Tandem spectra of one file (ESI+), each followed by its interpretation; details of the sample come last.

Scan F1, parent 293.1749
{"mzs": [275.1654, 293.1762, 153.0547, 121.1012, 156.9956, 275.2014, 247.1695, 85.0650, 119.0857, 159.1171], "intensities": [999, 811, 626, 534, 532, 397, 394, 383, 360, 356], "ann": ["", "C17H25O4+ (precursor)", "C8H9O3+", "C9H13+", "", "", "C16H23O2+ loss of CH2O2", "C5H9O+", "C9H11+", "C12H15+"]}
Call: Ion formula C17H25O4+; adduct and structure open. Retention time: 9.0 min.

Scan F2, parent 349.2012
{"mzs": [317.2591, 349.2003, 331.1905, 332.1935, 93.0700, 109.1013, 107.0856, 308.0525, 159.1172, 123.0804], "intensities": [999, 381, 292, 207, 140, 140, 137, 133, 132, 124], "ann": ["", "C20H29O5+ (precursor)", "C20H27O4+ loss of H2O", "", "C7H9+", "C8H13+", "C8H11+", "", "C12H15+", "C8H11O+"]}
Call: Ion C20H29O5+, likely [M+H]+ of C20H28O5; structure open. Retention time: 9.1 min.

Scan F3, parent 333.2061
{"mzs": [333.2071, 315.1968, 297.1848, 95.0856, 273.1858, 119.0856, 133.1012, 145.1012, 107.0856, 171.1169], "intensities": [999, 479, 306, 251, 230, 217, 207, 201, 199, 196], "ann": ["C20H29O4+ (precursor)", "", "C20H25O2+ loss of 2 H2O", "C7H11+", "C18H25O2+ loss of C2H4O2", "C9H11+", "C10H13+", "C11H13+", "C8H11+", "C13H15+"]}
Call: Ion formula C20H29O4+; adduct and structure open. Retention time: 9.2 min.

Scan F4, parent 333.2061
{"mzs": [333.2071, 315.1967, 95.0857, 145.1013, 107.0856, 109.1013, 297.1862, 119.0855, 121.1013, 81.0701], "intensities": [999, 726, 430, 416, 408, 408, 401, 399, 381, 372], "ann": ["C20H29O4+ (precursor)", "", "C7H11+", "C11H13+", "C8H11+", "C8H13+", "", "C9H11+", "C9H13+", "C6H9+"]}
Call: Ion formula C20H29O4+; adduct and structure open. Retention time: 9.3 min.

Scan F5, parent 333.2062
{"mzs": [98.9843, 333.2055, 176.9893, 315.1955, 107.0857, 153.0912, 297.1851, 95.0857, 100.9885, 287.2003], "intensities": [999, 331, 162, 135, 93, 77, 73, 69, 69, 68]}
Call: Ion formula C20H29O4+; adduct and structure open. Much of the strong signal is not assigned to this ion. Retention time: 9.5 min.

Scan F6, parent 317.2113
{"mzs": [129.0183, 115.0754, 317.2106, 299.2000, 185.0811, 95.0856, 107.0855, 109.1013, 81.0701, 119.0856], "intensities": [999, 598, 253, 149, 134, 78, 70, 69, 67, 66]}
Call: Ion C20H29O3+, likely [M+H]+ of C20H28O3; structure open. Much of the strong signal is not assigned to this ion. Retention time: 9.9 min.

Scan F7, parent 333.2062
{"mzs": [149.0599, 150.0633, 333.2059, 315.1958, 95.0856, 107.0856, 109.1013, 121.1013, 119.0857, 145.1013], "intensities": [999, 914, 632, 441, 250, 224, 223, 216, 208, 206], "ann": ["C9H9O2+", "", "C20H29O4+ (precursor)", "C20H27O3+ loss of H2O", "C7H11+", "C8H11+", "C8H13+", "C9H13+", "C9H11+", "C11H13+"]}
Call: Ion C20H29O4+, likely [M+H]+ of C20H28O4; structure open. Retention time: 10.0 min.

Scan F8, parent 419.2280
{"mzs": [115.0754, 129.0182, 157.0132, 185.0809, 139.0026, 217.0344, 111.0077, 213.0757], "intensities": [999, 502, 237, 184, 153, 41, 29, 24], "ann": ["C6H11O2+", "C5H5O4+", "C6H5O5+", "C9H13O4+", "", "C8H9O7+", "", ""]}
Call: [M+H]+ of C20H34O9; a weak lead is CCCCOC(=O)COC(=O)CC(O)(CC(=O)OCCCC)C(=O)OCCCC or something close to it. Retention time: 10.0 min.

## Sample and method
Source given for the study: environmental samples
Acquired on: Q Exactive
Study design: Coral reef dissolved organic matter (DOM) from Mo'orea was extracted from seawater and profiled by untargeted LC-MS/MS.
Material: seawater DOM (PPL extract)
Method: Q Exactive LC-MS/MS, PPL extract
Setting: coral reef, Mo'orea
Study: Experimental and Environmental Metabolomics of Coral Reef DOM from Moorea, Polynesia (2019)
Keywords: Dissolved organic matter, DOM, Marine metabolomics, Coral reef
